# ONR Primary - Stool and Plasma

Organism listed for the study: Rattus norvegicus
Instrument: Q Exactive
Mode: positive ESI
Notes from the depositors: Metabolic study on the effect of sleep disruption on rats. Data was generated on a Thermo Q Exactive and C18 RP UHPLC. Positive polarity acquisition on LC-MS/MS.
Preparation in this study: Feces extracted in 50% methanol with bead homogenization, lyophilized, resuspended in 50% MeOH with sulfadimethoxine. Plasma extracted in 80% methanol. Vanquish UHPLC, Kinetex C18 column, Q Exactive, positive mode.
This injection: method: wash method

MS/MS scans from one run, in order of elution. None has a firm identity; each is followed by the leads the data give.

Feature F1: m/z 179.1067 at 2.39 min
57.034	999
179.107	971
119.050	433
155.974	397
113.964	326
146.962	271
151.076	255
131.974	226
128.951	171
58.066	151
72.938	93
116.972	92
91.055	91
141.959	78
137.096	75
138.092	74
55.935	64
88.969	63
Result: C11H15O2+; most likely C11H14O2 as [M+H]+. No structure assigned.
Peak formulas, by exact mass: 57.034: C3H5O+ (loss of C8H10O); 91.055: C7H7+ (loss of C4H8O2); 119.050: C8H7O+ (loss of C3H8O); 137.096: C9H13O+ (loss of C2H2O); 151.076: C9H11O2+ (loss of C2H4); 179.107: C11H15O2+ precursor

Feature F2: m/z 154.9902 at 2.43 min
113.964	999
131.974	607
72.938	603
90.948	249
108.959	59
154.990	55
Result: Likely inorganic or metal-containing ion.

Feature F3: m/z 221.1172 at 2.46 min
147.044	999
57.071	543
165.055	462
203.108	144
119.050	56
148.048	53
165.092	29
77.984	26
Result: Tentatively 3-(3-tert-butyl-4-hydroxyphenyl)prop-2-enoic acid, CC(C)(C)c1cc(C=CC(=O)O)ccc1O or a related isomer (C13H16O3, [M+H]+).
Candidates for C13H16O3 [M+H]+, with the chance of each: 3-(3-tert-butyl-4-hydroxyphenyl)prop-2-enoic acid, CC(C)(C)c1cc(C=CC(=O)O)ccc1O, p=0.32; 3-(4-butoxyphenyl)prop-2-enoic acid, CCCCOc1ccc(C=CC(=O)O)cc1, p=0.06; 3-(5-tert-butyl-2-hydroxyphenyl)prop-2-enoic acid, CC(C)(C)c1ccc(O)c(C=CC(=O)O)c1, p=0.05; 3-[4-(2-methylpropoxy)phenyl]prop-2-enoic acid, CC(C)COc1ccc(C=CC(=O)O)cc1, p=0.04; other, p=0.53
Peak formulas, by exact mass: 57.071: C4H9+ (loss of C9H8O3); 119.050: C8H7O+ (loss of C5H10O2); 147.044: C9H7O2+ (loss of C4H10O); 165.055: C9H9O3+ (loss of C4H8); 203.108: C13H15O2+ (loss of H2O)

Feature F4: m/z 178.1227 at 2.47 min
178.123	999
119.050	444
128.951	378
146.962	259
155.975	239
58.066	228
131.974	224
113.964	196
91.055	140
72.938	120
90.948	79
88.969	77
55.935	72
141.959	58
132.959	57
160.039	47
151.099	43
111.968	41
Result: The ion is C11H16NO+.

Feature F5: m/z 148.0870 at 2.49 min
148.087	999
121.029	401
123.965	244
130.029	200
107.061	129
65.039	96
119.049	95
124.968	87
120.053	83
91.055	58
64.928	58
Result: Ion formula probably C8H10N3+. This scan alone may not settle the call.

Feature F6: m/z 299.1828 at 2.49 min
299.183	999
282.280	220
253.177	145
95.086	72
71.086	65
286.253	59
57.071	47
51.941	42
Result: Neutral losses: CH2O2 to 253.177.

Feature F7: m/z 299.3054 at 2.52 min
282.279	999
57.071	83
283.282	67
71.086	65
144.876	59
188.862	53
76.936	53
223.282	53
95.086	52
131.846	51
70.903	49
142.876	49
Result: [M+H]+ of C18H38N2O; probably N-(4-aminobutyl)tetradecanamide, CCCCCCCCCCCCCC(=O)NCCCCN or a near isomer. This scan alone may not settle the call.
Candidates for C18H38N2O [M+H]+, with the chance of each: N-(4-aminobutyl)tetradecanamide, CCCCCCCCCCCCCC(=O)NCCCCN, p=0.26; N-(2-aminoethyl)hexadecanamide, CCCCCCCCCCCCCCCC(=O)NCCN, p=0.15; other, p=0.59
Peak formulas, by exact mass: 57.071: C4H9+; 71.086: C5H11+; 95.086: C7H11+; 282.279: C18H36NO+ (loss of NH3)

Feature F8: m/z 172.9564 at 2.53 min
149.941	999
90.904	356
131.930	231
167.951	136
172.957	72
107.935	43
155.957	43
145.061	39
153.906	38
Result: Likely inorganic or metal-containing ion.
